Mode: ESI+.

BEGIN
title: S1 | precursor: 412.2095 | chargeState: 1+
> 70.0653	6.02 C4H8N+
> 86.0965	33.96 C5H12N+
> 104.1070	100.00 C5H14NO+
> 109.1015	5.27 C8H13+
> 124.9999	4.51 C2H6O4P+
> 182.0596	4.19 C12H8NO+
> 184.0730	96.63 C5H15NO4P+
> 239.2312	4.20
> 336.4104	4.03
> 394.1986	4.22 C17H33NO7P+ loss of H2O
> 412.2103	18.85 C17H35NO8P+ (precursor)
END
A weak lead: LPC 9:1;O, C17H34NO8P, [M+H]+. Observed at 2.7 min.

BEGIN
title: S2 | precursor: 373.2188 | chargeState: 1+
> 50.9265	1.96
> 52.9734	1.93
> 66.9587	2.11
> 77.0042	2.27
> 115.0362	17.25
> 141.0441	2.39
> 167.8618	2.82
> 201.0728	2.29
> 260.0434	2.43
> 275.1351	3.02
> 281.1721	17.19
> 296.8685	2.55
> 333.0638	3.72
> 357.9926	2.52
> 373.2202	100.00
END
Low-mass fragments fit 141.0441 C9H5N2+. Ranked ion formulas (unconfirmed): C15H29N6O5+, score 0.11. Observed at 3.7 min.

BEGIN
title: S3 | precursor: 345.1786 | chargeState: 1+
> 60.0448	30.47 C2H6NO+
> 85.0649	32.96 C5H9O+
> 91.9125	7.03
> 279.0692	5.91
> 345.1774	100.00 C17H26N2NaO4+ (precursor)
END
Best ion formula, uncertain: C17H26N2NaO4+. This ion alone may not settle the call. Observed at 3.8 min.

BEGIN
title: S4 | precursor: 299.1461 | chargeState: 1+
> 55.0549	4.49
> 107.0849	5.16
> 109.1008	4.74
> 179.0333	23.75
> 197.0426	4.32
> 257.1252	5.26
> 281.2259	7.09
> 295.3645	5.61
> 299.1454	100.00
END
Low-mass fragments fit 109.1008 C8H13+, 107.0849 C8H11+, 55.0549 C4H7+. Observed at 3.8 min.

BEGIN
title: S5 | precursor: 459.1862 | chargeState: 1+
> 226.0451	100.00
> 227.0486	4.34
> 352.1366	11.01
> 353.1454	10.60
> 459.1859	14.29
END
Ranked ion formulas (unconfirmed): C25H32ClN2O2S+, score 0.09; C22H27N4O7+, score 0.08. Observed at 4.0 min.

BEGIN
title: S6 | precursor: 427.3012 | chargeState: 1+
> 86.0954	3.56
> 107.0081	3.05
> 115.0366	40.70 C3H8NaO3+
> 151.0753	19.53 C9H11O2+
> 191.1071	4.27 C12H15O2+
> 254.3201	3.24
> 427.3033	100.00 C22H44NaO6+ (precursor)
END
Ion C22H44NaO6+, likely [M+Na]+ of C22H44O6; structure open. This scan alone may not settle the call. Observed at 6.3 min.

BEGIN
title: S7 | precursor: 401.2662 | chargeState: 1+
> 69.9212	6.34
> 123.0441	32.59 C7H7O2+
> 163.0741	6.79
> 251.0467	7.93
> 401.2669	100.00 C23H38NaO4+ (precursor)
END
Best ion formula, uncertain: C23H38NaO4+. Observed at 7.3 min.

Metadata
Sample origin: Rattus
Mass spectrometer: Q Exactive
Preparation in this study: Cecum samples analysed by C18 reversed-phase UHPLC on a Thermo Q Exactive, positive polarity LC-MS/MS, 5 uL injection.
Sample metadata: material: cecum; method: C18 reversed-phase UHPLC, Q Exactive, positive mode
Title: SEED - Rat Cecum
Keywords: SEED, CMI, rat, cecum
